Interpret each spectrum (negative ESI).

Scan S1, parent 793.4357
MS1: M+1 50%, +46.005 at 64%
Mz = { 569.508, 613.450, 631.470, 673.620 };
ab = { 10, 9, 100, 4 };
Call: Best ion formula, uncertain: C42H65O14-. This scan alone may not settle the call. Some main peaks are unassigned, so the spectrum may be mixed. Retention time: 3699 s. CE 35.

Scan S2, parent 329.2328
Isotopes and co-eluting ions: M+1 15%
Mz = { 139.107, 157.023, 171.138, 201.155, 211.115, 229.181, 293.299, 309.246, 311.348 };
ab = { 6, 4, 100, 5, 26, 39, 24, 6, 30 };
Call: Best ion formula, uncertain: C18H33O5-. (p = 0.55). Retention time: 3700 s. CE 35.
Assigned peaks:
  229.181 = C13H25O3- (loss of C5H8O2)
  171.138 = C10H19O2- (loss of C8H14O3)

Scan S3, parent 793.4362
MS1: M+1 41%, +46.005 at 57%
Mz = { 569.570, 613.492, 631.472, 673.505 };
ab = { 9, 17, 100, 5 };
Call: The ion is C42H65O14-. This scan alone may not settle the call. Some main peaks are unassigned, so the spectrum may be mixed. Retention time: 3701 s. CE 35.

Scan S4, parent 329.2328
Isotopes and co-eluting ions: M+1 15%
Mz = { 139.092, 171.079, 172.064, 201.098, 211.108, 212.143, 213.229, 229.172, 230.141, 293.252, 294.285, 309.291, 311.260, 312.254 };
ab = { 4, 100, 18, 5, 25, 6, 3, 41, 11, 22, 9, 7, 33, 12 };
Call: Best ion formula, uncertain: C18H33O5-. Some main peaks are unassigned, so the spectrum may be mixed. Retention time: 3702 s. CE 35.

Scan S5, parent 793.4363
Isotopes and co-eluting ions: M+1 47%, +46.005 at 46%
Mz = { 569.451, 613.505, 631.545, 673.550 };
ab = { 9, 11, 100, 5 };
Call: The ion is C42H65O14-. This scan alone may not settle the call. Some main peaks are unassigned, so the spectrum may be mixed. Retention time: 3704 s. CE 35.

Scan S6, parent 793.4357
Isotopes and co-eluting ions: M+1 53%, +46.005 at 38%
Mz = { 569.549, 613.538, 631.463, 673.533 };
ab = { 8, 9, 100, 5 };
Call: The ion is C42H65O14-. This scan alone may not settle the call. Retention time: 3706 s. CE 35.

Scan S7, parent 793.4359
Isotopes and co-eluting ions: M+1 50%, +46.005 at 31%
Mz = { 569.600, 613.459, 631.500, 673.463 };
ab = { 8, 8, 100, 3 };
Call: The ion is C42H65O14-. This scan alone may not settle the call. Some main peaks are unassigned, so the spectrum may be mixed. Retention time: 3708 s. CE 35.

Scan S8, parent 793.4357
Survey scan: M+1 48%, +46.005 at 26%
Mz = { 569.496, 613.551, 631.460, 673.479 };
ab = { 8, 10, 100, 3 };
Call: [M-H]- of C42H66O14; a weak lead is Wedelin, CC1(C)CCC2(C(=O)OC3OC(CO)C(O)C(O)C3O)CCC3(C)C(=CCC4C5(C)CCC(OC6OC(C(=O)O)C(O)C(O)C6O)C(C)(C)C5CCC43C)C2C1 or something close to it. This scan alone may not settle the call. (p = 0.65). Retention time: 3709 s. CE 35.
Assigned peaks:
  631.460 = C38H63O7- (loss of C4H2O7)
Possible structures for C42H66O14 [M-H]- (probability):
  Wedelin, CC1(C)CCC2(C(=O)OC3OC(CO)C(O)C(O)C3O)CCC3(C)C(=CCC4C5(C)CCC(OC6OC(C(=O)O)C(O)C(O)C6O)C(C)(C)C5CCC43C)C2C1: 0.13
  none of these: 0.87

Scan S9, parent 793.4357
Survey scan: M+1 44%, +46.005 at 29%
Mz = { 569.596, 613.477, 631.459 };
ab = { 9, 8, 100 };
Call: [M-H]- of C42H66O14; a weak lead is Wedelin, CC1(C)CCC2(C(=O)OC3OC(CO)C(O)C(O)C3O)CCC3(C)C(=CCC4C5(C)CCC(OC6OC(C(=O)O)C(O)C(O)C6O)C(C)(C)C5CCC43C)C2C1 or something close to it. This scan alone may not settle the call. (p = 0.64). Retention time: 3712 s. CE 35.
Assigned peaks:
  631.459 = C38H63O7- (loss of C4H2O7)
Possible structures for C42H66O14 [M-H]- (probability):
  Wedelin, CC1(C)CCC2(C(=O)OC3OC(CO)C(O)C(O)C3O)CCC3(C)C(=CCC4C5(C)CCC(OC6OC(C(=O)O)C(O)C(O)C6O)C(C)(C)C5CCC43C)C2C1: 0.13
  none of these: 0.87

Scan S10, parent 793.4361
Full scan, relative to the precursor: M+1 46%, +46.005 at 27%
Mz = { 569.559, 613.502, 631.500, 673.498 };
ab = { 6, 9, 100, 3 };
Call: The ion is C42H65O14-. This scan alone may not settle the call. Some main peaks are unassigned, so the spectrum may be mixed. Retention time: 3714 s. CE 35.

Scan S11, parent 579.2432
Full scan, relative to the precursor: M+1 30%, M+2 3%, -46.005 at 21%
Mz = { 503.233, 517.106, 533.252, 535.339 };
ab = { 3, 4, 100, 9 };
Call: Best ion formula, uncertain: C29H39O12-. This scan alone may not settle the call. Some main peaks are unassigned, so the spectrum may be mixed. Retention time: 3716 s. CE 35.

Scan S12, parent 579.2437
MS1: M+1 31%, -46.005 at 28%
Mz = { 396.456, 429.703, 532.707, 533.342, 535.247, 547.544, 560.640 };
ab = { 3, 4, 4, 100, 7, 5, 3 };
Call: Best ion formula, uncertain: C29H39O12-. This scan alone may not settle the call. Some main peaks are unassigned, so the spectrum may be mixed. Retention time: 3719 s. CE 35.

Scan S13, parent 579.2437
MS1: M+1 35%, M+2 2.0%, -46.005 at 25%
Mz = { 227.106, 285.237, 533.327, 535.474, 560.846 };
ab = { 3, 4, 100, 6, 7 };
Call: Best ion formula, uncertain: C29H39O12-. This scan alone may not settle the call. Some main peaks are unassigned, so the spectrum may be mixed. Retention time: 3724 s. CE 35.

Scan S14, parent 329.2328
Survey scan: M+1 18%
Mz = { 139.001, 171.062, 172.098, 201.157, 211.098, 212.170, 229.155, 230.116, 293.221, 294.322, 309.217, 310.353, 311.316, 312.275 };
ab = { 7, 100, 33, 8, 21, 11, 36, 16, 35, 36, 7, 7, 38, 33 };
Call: Best ion formula, uncertain: C18H33O5-. Some main peaks are unassigned, so the spectrum may be mixed. Retention time: 3731 s. CE 35.

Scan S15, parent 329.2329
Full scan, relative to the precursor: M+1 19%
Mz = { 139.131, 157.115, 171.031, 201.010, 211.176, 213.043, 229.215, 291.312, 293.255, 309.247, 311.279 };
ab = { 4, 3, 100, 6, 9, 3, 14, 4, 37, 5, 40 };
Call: Best ion formula, uncertain: C18H33O5-. Retention time: 3739 s. CE 35.

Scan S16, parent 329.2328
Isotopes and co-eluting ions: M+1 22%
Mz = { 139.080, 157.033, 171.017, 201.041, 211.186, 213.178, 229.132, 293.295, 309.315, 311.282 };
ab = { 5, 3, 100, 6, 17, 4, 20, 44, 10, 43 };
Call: Best ion formula, uncertain: C18H33O5-. This scan alone may not settle the call. Some main peaks are unassigned, so the spectrum may be mixed. Retention time: 3745 s. CE 35.

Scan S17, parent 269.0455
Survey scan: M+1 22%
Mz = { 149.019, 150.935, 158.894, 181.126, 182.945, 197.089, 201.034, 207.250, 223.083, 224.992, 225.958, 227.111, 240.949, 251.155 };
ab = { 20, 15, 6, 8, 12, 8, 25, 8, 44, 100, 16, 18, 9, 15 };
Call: Best ion formula, uncertain: C15H9O5-. Some main peaks are unassigned, so the spectrum may be mixed. Retention time: 3768 s. CE 35.

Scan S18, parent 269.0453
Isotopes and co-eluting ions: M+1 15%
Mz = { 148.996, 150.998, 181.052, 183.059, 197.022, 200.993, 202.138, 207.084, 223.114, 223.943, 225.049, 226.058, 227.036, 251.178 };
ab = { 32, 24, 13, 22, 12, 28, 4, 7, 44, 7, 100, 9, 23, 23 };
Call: The ion is C15H9O5-. This scan alone may not settle the call. Some main peaks are unassigned, so the spectrum may be mixed. Retention time: 3770 s. CE 35.

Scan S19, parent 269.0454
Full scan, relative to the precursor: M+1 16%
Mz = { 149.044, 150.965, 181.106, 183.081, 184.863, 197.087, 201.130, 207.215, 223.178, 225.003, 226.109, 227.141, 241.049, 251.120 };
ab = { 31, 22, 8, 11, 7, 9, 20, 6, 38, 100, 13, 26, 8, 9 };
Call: Best ion formula, uncertain: C15H9O5-. Some main peaks are unassigned, so the spectrum may be mixed. Retention time: 3776 s. CE 35.

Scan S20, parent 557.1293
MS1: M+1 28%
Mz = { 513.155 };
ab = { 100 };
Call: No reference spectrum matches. Tentative formulas, best first: C33H22FN4S2- 0.08. Retention time: 3778 s. CE 35.

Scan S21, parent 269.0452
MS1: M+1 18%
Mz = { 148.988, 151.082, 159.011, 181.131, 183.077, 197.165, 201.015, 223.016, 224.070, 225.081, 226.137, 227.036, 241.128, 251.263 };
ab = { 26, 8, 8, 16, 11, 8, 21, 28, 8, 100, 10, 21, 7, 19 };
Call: Best ion formula, uncertain: C15H9O5-. Some main peaks are unassigned, so the spectrum may be mixed. Retention time: 3778 s. CE 35.

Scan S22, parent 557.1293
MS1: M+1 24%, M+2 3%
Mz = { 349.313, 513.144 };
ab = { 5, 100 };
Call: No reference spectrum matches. Tentative formulas, best first: C20H30O16P- 0.10. Retention time: 3780 s. CE 35.

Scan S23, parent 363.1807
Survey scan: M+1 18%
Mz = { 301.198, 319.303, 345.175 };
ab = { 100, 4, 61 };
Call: Best ion formula, uncertain: C20H27O6-. Some main peaks are unassigned, so the spectrum may be mixed. Retention time: 3814 s. CE 35.

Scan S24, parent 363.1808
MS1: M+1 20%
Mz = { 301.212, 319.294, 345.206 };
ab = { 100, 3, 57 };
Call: Best ion formula, uncertain: C20H27O6-. This scan alone may not settle the call. Some main peaks are unassigned, so the spectrum may be mixed. Retention time: 3817 s. CE 35.

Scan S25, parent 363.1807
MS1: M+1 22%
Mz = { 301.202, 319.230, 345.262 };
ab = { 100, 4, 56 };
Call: Best ion formula, uncertain: C20H27O6-. This scan alone may not settle the call. Some main peaks are unassigned, so the spectrum may be mixed. Retention time: 3818 s. CE 35.

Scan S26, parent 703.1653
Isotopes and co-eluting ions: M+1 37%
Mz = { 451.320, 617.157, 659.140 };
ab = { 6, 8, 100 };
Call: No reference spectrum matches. Tentative formulas, best first: C28H35N2O17S- 0.49. Retention time: 3820 s. CE 35.

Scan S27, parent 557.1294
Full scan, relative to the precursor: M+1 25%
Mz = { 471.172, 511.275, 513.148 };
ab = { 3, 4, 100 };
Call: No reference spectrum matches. Tentative formulas, best first: C31H27O6P2- 0.09; C20H30O16P- 0.09. Retention time: 3827 s. CE 35.

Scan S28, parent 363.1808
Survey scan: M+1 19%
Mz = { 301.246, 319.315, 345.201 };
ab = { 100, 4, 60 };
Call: The ion is C20H27O6-. This scan alone may not settle the call. Some main peaks are unassigned, so the spectrum may be mixed. Retention time: 3828 s. CE 35.

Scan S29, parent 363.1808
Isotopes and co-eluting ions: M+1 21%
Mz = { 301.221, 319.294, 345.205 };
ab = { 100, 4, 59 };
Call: Best ion formula, uncertain: C20H27O6-. Some main peaks are unassigned, so the spectrum may be mixed. Retention time: 3831 s. CE 35.

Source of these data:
Listed for the study as a whole: Petroselinum crispum, blank sample
MS platform: LTQ-FT (Thermo Fisher Scientific)
Run details: cultivar: Paramount; treatment: cultivation shelf grown; organism: Petroselinum crispum; tissue: shoot
Title: LC-MS analysis of parsley
